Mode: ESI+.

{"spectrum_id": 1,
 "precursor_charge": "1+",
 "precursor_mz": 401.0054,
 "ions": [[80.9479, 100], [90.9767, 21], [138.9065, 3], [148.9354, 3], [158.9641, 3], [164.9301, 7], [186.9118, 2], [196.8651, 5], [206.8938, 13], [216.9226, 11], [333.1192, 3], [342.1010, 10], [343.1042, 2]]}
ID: Likely inorganic or metal-containing ion. RT = 0.6 min

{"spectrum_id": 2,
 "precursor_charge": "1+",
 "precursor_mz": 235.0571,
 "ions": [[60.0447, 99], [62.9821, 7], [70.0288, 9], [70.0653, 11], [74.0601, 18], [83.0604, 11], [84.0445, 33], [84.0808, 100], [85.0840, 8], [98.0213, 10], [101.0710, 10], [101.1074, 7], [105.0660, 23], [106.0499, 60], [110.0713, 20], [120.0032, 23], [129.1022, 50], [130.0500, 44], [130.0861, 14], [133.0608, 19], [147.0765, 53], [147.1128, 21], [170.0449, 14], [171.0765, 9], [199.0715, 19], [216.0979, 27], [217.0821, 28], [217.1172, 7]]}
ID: Tentative composition C6H13KN4NaO2+. Another ion of the same compound would help confirm this. RT = 0.6 min.
Annotated peaks: 129.1022 C6H13N2O+ (KN2NaO lost); 110.0713 C5H8N3+ (CH5KNNaO2 lost); 105.0660 C3H9N2O2+ (C3H4KN2Na lost); 101.1074 C5H13N2+ (CKN2NaO2 lost); 101.0710 C4H9N2O+ (C2H4KN2NaO lost); 98.0213 C2H5NNaO2+ (C4H8KN3 lost); 84.0808 C5H10N+ (CH3KN3NaO2 lost); 84.0445 C4H6NO+ (C2H7KN3NaO lost); 83.0604 C4H7N2+ (C2H6KN2NaO2 lost); 74.0601 C3H8NO+ (C3H5KN3NaO lost); 70.0653 C4H8N+ (C2H5KN3NaO2 lost); 70.0288 C3H4NO+ (C3H9KN3NaO lost); 60.0447 C2H6NO+ (C4H7KN3NaO lost)

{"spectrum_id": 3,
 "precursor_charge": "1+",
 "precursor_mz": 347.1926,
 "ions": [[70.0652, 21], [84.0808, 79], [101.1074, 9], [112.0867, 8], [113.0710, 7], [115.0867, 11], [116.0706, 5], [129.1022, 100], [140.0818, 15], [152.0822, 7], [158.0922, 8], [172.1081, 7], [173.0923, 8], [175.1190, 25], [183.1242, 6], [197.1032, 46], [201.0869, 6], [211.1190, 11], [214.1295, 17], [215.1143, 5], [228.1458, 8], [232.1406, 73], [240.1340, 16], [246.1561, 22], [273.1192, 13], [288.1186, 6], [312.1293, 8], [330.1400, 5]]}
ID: Tentatively Lys-Ala-Glu, CC(NC(=O)C(N)CCCCN)C(=O)NC(CCC(=O)O)C(=O)O or a related isomer (C14H26N4O6, [M+H]+). RT = 0.6 min.
Annotated peaks: 288.1186 C11H18N3O6+ (C3H9N lost); 273.1192 C10H17N4O5+ (C4H10O lost); 240.1340 C11H18N3O3+ (C3H9NO3 lost); 215.1143 C8H15N4O3+ (C6H12O3 lost); 211.1190 C9H15N4O2+ (C5H12O4 lost); 201.0869 C8H13N2O4+ (C6H14N2O2 lost); 197.1032 C8H13N4O2+ (C6H14O4 lost); 183.1242 C8H15N4O+ (C6H12O5 lost); 175.1190 C6H15N4O2+ (C8H12O4 lost); 173.0923 C7H13N2O3+ (C7H14N2O3 lost); 172.1081 C7H14N3O2+ (C7H13NO4 lost); 158.0922 C6H12N3O2+ (C8H15NO4 lost); 152.0822 C7H10N3O+ (C7H17NO5 lost); 140.0818 C6H10N3O+; 129.1022 C6H13N2O+; 116.0706 C5H10NO2+; 115.0867 C5H11N2O+; 113.0710 C5H9N2O+; 112.0867 C5H10N3+; 101.1074 C5H13N2+; 84.0808 C5H10N+; 70.0652 C4H8N+

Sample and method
Organism listed for the study: Mammalia
MS platform: Q Exactive
Sample metadata: material: in vitro digested food; method: LC-MS/MS, Q Exactive, DDA; extract: 50% methanol
Title: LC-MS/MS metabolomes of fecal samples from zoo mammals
Tags: Feces
Repository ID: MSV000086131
